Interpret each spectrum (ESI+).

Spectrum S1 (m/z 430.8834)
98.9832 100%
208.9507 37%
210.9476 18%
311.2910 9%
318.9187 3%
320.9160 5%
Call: Likely inorganic or metal-containing ion. RT 1864 s.

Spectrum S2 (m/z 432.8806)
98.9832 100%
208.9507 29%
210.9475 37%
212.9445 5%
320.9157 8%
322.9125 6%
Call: Likely inorganic or metal-containing ion. RT 1914 s.

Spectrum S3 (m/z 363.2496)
104.9905 7%
109.0994 7% C8H13+
111.0776 6%
121.0989 6% C9H13+
123.1154 12% C9H15+
149.0214 100% C8H5O3+
159.1136 6%
173.8945 5%
180.0860 6%
184.9025 5%
201.2387 5%
231.9176 11%
252.9772 5%
302.6724 5%
307.1024 6%
307.1260 13%
322.8487 29%
335.8894 6%
Call: [M+H]+ of C22H34O4; a weak lead is Diheptyl phthalate, CCCCCCCOC(=O)c1ccccc1C(=O)OCCCCCCC or something close to it. Likely class: Benzene and substituted derivatives. A better scan would help confirm this. RT 1850 s.
Possible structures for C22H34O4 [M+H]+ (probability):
- Diheptyl phthalate, CCCCCCCOC(=O)c1ccccc1C(=O)OCCCCCCC 18%
- Diisoheptyl phthalate, CC(C)CCCCOC(=O)c1ccccc1C(=O)OCCCCC(C)C 6%
- 2-tetradecoxycarbonylbenzoic acid, CCCCCCCCCCCCCCOC(=O)c1ccccc1C(=O)O 3%
- diheptan-3-yl benzene-1,2-dicarboxylate, CCCCC(CC)OC(=O)c1ccccc1C(=O)OC(CC)CCCC 3%
- 2-(12-methyltridecoxycarbonyl)benzoic acid, CC(C)CCCCCCCCCCCOC(=O)c1ccccc1C(=O)O 3%
- something else 67%

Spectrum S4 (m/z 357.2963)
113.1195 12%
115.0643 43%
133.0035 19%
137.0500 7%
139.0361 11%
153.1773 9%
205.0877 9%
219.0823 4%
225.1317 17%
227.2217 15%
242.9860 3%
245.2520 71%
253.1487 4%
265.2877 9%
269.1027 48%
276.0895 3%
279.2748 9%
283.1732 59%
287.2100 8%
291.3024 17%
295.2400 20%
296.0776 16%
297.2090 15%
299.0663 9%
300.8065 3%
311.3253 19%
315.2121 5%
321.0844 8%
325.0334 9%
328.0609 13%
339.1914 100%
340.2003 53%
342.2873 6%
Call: Ion formula C21H41O4+; adduct and structure open. A better scan would help confirm this. Much of the strong signal is not assigned to this ion. RT 1893 s.

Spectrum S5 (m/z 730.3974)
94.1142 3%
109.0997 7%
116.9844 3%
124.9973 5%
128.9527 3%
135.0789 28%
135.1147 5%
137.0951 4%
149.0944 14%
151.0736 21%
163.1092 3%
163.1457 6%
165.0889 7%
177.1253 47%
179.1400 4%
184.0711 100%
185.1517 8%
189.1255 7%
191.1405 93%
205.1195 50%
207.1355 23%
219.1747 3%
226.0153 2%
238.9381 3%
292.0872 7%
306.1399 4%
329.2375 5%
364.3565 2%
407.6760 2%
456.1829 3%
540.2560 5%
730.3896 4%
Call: Small ions: 151.0736 C9H11O2+, 149.0944 C10H13O+, 135.0789 C9H11O+, 109.0997 C8H13+. Formula: undetermined. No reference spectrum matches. RT 1863 s.

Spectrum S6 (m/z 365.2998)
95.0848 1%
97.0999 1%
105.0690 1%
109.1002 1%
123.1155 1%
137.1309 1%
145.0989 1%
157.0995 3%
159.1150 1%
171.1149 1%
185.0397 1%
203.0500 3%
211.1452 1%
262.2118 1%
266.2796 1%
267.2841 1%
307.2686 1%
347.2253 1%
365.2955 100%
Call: Small ions: 159.1150 C12H15+, 157.0995 C12H13+, 137.1309 C10H17+, 123.1155 C9H15+, 109.1002 C8H13+, 105.0690 C8H9+, 97.0999 C7H13+, 95.0848 C7H11+. Formula: undetermined. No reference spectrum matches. RT 1883 s.

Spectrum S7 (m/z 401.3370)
95.0846 6% C7H11+
97.0638 25% C6H9O+
109.0637 4%
109.1000 4% C8H13+
119.0842 3%
121.0636 4%
123.1154 3%
125.0584 4% C7H9O2+
147.1152 3%
149.0943 6% C10H13O+
159.1148 3%
161.0942 3%
163.1098 4% C11H15O+
175.1099 4%
177.1253 36% C12H17O+
189.1250 3%
193.1927 3%
203.1406 5% C14H19O+ loss of C13H26O
205.1925 3%
207.2084 8% C15H27+ loss of C12H18O2
215.1403 5% C15H19O+ loss of C12H26O
217.1561 4%
219.2081 3%
229.1559 5% C16H21O+ loss of C11H24O
243.1716 3%
253.1918 4%
257.1871 9% C18H25O+ loss of C9H20O
259.2391 3%
271.2023 10% C19H27O+ loss of C8H18O
287.2696 5% C21H35+ loss of C6H10O2
311.2907 8% C20H39O2+ loss of C7H6
312.2947 4%
325.2853 4% C24H37+ loss of C3H8O2
365.3159 21% C27H41+ loss of 2 H2O
383.3268 100% C27H43O+ loss of H2O
401.3370 96% C27H45O2+ (precursor)
Call: [M+H]+ of C27H44O2; best candidate, uncertain: 7-alpha-hydroxy-4-cholesten-3-one, CC(C)CCCC(C)C1CCC2C3C(O)CC4=CC(=O)CCC4(C)C3CCC12C. Likely class: Steroids and steroid derivatives. RT 1888 s.
Possible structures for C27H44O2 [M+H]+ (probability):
- 7-alpha-hydroxy-4-cholesten-3-one, CC(C)CCCC(C)C1CCC2C3C(O)CC4=CC(=O)CCC4(C)C3CCC12C 53%
- CC(C)CCCC(C)C1CC(O)C2C3CC=C4CC(=O)CCC4(C)C3CCC12C 7%
- CC(C)CCCC(C)C1CCC2C3CCC4=CC(=O)CCC4(C)C3C(O)CC12C 5%
- CC(C)CCCC(C)C1CCC2C3CC(O)C4=CC(=O)CCC4(C)C3CCC12C 5%
- alfacalcidol, C=C1C(=CC=C2CCCC3(C)C2CCC3C(C)CCCC(C)C)CC(O)CC1O 4%
- something else 26%

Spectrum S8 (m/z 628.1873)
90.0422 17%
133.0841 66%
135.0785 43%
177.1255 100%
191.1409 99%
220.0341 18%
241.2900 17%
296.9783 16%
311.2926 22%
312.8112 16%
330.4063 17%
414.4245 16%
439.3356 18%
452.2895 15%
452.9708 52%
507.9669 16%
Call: Small ions: 135.0785 C9H11O+, 133.0841 C6H13O3+. Commonly read as 133.0841 (polyethylene glycol unit), though other structures fit. Candidate ion formulas, none certain: C20H38NO21+ 0.23. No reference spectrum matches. RT 1861 s.

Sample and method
Sample origin: Homo sapiens
Mass spectrometer: LTQ Orbitrap Velos
This injection: extract: MPLEx chloroform/methanol, organic phase (lipids); treatment: pandemic H1N1 influenza virus (Cal04); strain: Calu-3; material: cultured lung cells, lipid extract; time: 24 h; method: lipidomics LC-MS/MS, positive mode, C18 column, LTQ Orbitrap Velos
Dataset: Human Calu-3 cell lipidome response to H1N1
